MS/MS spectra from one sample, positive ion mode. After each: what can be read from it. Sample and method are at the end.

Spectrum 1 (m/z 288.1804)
55.9990 220
60.0444 628 C2H6NO+
88.0756 450 C4H10NO+
106.0861 896 C4H12NO2+
227.2003 261
270.2794 999
Interpretation: Ion formula probably C14H26NO5+. Confidence 0.76. The spectrum may be mixed. Eluted at 156 s. Collision energy 30.

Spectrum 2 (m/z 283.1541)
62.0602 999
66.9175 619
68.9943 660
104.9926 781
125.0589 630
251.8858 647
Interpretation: Ion formula probably C15H23O5+. This scan alone may not settle the call. The spectrum may be mixed. Eluted at 156 s. Collision energy 30.

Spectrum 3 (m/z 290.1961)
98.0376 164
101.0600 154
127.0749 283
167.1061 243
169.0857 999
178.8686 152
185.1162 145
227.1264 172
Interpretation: Likely formula C14H24O5 ([M+NH4]+, ion C14H28NO5+). Much of the strong signal is not assigned to this ion. The spectrum may be mixed. Eluted at 156 s. Collision energy 30.

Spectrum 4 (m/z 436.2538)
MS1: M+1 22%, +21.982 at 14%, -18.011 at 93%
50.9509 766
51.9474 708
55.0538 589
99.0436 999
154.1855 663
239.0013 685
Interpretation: Ion formula probably C20H38NO9+. Another ion of the same compound would help confirm this. Much of the strong signal is not assigned to this ion. Eluted at 157 s. Collision energy 30.

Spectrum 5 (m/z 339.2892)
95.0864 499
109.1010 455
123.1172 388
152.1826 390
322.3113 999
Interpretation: Ion formula probably C21H39O3+. Possibly formed in the source. The spectrum may be mixed. Eluted at 157 s. Collision energy 30.

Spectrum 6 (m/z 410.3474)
57.0700 630 C4H9+
71.0855 999 C5H11+
85.1008 609 C6H13+
89.0596 649
118.9816 549
133.0857 674
146.9404 451
177.1117 563
222.7480 552
340.6976 469
Interpretation: Likely formula C21H44O6 ([M+NH4]+, ion C21H48NO6+). Confidence 0.75. The spectrum may be mixed. Eluted at 157 s. Collision energy 30.
Possible structures for C21H44O6 [M+NH4]+ (probability): 2-[2-[2-[2-(2-undecoxyethoxy)ethoxy]ethoxy]ethoxy]ethanol, CCCCCCCCCCCOCCOCCOCCOCCOCCO, p=0.43; CCCCCCCCCC(C)OCCOCCOCCOCCOCCO, p=0.04; not listed, p=0.53

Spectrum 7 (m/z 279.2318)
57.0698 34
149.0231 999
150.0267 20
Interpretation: Composition C18H31O2+; not identified further. This scan alone may not settle the call. Much of the strong signal is not assigned to this ion. The spectrum may be mixed. Eluted at 157 s. Collision energy 30.

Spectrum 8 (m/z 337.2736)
65.0299 492
69.0697 616 C5H9+
95.0851 697 C7H11+
97.1008 700 C7H13+
123.0802 705 C8H11O+
202.1301 560
289.9370 547
337.2716 999 C21H37O3+ (precursor)
Interpretation: Ion formula probably C21H37O3+. Confidence 0.65. The spectrum may be mixed. Eluted at 157 s. Collision energy 30.
Possible structures (probability): Plakortone C, CCC=CC(CC)CC(C)CC1(CC)CC2(CC)OC(=O)CC2O1 as [M+H]+, p=0.23; CCCCCC(C)(O)CCC1CCC(=O)C1CCCCCCC(=O)O as [M+H-H2O]+, p=0.07; C=CC(C)(CCC=C(C)C)OC(=O)OC1CC(C)CCC1C(C)C as [M+H]+, p=0.06; not listed, p=0.64

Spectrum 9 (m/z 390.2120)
88.1121 999 C5H14N+
97.0647 584 C6H9O+
101.0600 382 C5H9O2+
102.0913 592 C5H12NO+
123.1169 569 C9H15+
149.0233 459 C8H5O3+
169.0850 579 C9H13O3+
202.1091 476
Interpretation: Ion formula probably C18H32NO8+. This scan alone may not settle the call. Confidence 0.79. The spectrum may be mixed. Eluted at 157 s. Collision energy 30.

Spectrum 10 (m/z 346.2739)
62.0600 999 C2H8NO+
93.0697 484 C7H9+
95.0860 368 C7H11+
99.0439 549 C5H7O2+
113.0597 607 C6H9O2+
121.1012 480 C9H13+
269.8992 265
276.2668 348
Interpretation: Likely the lipid NAE 20:5 (C22H35NO2, [M+H]+). Confidence 0.75. The spectrum may be mixed. Eluted at 157 s. Collision energy 30.

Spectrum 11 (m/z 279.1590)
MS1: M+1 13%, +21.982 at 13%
57.0697 35
149.0231 999 C8H5O3+
Interpretation: Likely formula C16H22O4 ([M+H]+, ion C16H23O4+). Class: Benzene and substituted derivatives. Confidence 0.73. Eluted at 158 s. Collision energy 30.
Possible structures for C16H22O4 [M+H]+ (probability): Dibutyl phthalate, CCCCOC(=O)c1ccccc1C(=O)OCCCC, p=0.32; Diisobutyl phthalate, CC(C)COC(=O)c1ccccc1C(=O)OCC(C)C, p=0.04; not listed, p=0.64

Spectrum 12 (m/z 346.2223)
51.0160 247
62.0599 999 C2H8NO+
97.0650 303 C6H9O+
101.0593 359 C5H9O2+
164.0655 228
204.1397 220
Interpretation: Ion formula probably C17H32NO6+. This scan alone may not settle the call. Confidence 0.89. The spectrum may be mixed. Eluted at 158 s. Collision energy 30.

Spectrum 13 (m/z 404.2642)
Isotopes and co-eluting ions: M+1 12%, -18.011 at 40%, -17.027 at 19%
59.0603 530
88.1120 999 C5H14N+
97.0649 525 C6H9O+
122.0342 404
153.0916 484 C9H13O2+
283.8239 421
344.9802 472
Interpretation: Ion formula probably C20H38NO7+. This scan alone may not settle the call. Confidence 0.88. Eluted at 158 s. Collision energy 30.

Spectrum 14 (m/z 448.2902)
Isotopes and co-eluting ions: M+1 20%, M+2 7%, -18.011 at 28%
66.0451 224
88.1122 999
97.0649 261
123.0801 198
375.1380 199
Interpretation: Candidate ion formulas, none certain: C22H42NO8+ 0.66. If C22H42NO8+: peaks explained: 123.0801 C8H11O+, 97.0649 C6H9O+. Eluted at 158 s. Collision energy 30.

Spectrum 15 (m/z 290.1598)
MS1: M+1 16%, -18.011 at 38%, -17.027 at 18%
66.9754 211
101.0598 349 C5H9O2+
111.0445 176 C6H7O2+
127.0752 282 C7H11O2+
139.1129 229
169.0853 999 C9H13O3+
185.1189 198
227.1279 211 C12H19O4+
Interpretation: Likely formula C13H20O6 ([M+NH4]+, ion C13H24NO6+). Confidence 0.89. Eluted at 158 s. Collision energy 30.
Possible structures for C13H20O6 [M+NH4]+ (probability): 6,8-dioxotridecanedioic acid, O=C(O)CCCCC(=O)CC(=O)CCCCC(=O)O, p=0.05; CCC1CC(=O)OC(C)CC(=O)OC(C)CC(=O)O1, p=0.03; CC(C)(CC(=O)CC(=O)CC(C)(C)C(=O)O)C(=O)O (in silico), p=0.03; not listed, p=0.89

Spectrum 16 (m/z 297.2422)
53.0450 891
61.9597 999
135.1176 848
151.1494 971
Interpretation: Composition C18H33O3+; not identified further. This scan alone may not settle the call. The spectrum may be mixed. Eluted at 158 s. Collision energy 30.

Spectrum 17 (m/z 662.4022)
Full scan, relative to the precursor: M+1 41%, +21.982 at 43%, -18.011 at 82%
86.0961 39
184.0520 29
184.0732 999 C5H15NO4P+
184.0946 27
185.0766 25
349.7884 23
662.4042 54 C33H61NO10P+ (precursor)
Interpretation: Likely formula C33H60NO10P ([M+H]+, ion C33H61NO10P+). Confidence 0.90. Eluted at 158 s. Collision energy 30.

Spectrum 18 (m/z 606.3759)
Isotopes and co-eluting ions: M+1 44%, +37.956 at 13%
184.0519 33
184.0731 999 C5H15NO4P+
184.0946 24
238.7271 22
272.8210 23
Interpretation: Likely formula C30H58NO10P ([M+H-H2O]+, ion C30H57NO9P+). Confidence 0.72. Eluted at 158 s. Collision energy 30.

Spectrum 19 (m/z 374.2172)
74.0963 781 C4H12N+
88.1121 999 C5H14N+
97.0647 700 C6H9O+
113.0598 668 C6H9O2+
337.0563 570
Interpretation: Ion formula probably C18H32NO7+. This scan alone may not settle the call. Confidence 0.86. The spectrum may be mixed. Eluted at 158 s. Collision energy 30.

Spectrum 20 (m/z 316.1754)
102.0915 999 C5H12NO+
111.0441 621 C6H7O2+
123.1166 569 C9H15+
216.1227 439 C10H18NO4+
275.9896 374
Interpretation: Ion formula probably C15H26NO6+. Confidence 0.54. The spectrum may be mixed. Eluted at 158 s. Collision energy 30.

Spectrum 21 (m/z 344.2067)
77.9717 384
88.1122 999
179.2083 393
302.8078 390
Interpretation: Ion formula probably C17H30NO6+. Another ion of the same compound would help confirm this. Much of the strong signal is not assigned to this ion. The spectrum may be mixed. Eluted at 158 s. Collision energy 30.

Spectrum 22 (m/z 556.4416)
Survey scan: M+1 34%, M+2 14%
71.0857 209 C5H11+
85.1010 270 C6H13+
88.1121 180
89.0595 722 C4H9O2+
119.0850 999 C9H11+
133.0654 153 C9H9O+
133.0854 606 C6H13O3+
177.1118 151 C8H17O4+
205.8766 128
371.8667 137
392.8550 147
417.3126 158
440.0952 140
Interpretation: [M+NH4]+ of C28H58O9; probably Octaethylene glycol monododecyl ether, CCCCCCCCCCCCOCCOCCOCCOCCOCCOCCOCCOCCO or a near isomer. Confidence 0.76. Eluted at 159 s. Collision energy 30.
Possible structures for C28H58O9 [M+NH4]+ (probability): Octaethylene glycol monododecyl ether, CCCCCCCCCCCCOCCOCCOCCOCCOCCOCCOCCOCCO, p=0.76; not listed, p=0.24

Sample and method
Acquired on: Thermo Orbitrap ID-X Tribrid
Run details: run type: pooled QC; method: positive mode lipidomics, C18; chromatography: Reversed phase; Thermo Accucore Vanquish C18+ UHPLC (100 x 2.1mm, 1.5um); material: Worms
Title: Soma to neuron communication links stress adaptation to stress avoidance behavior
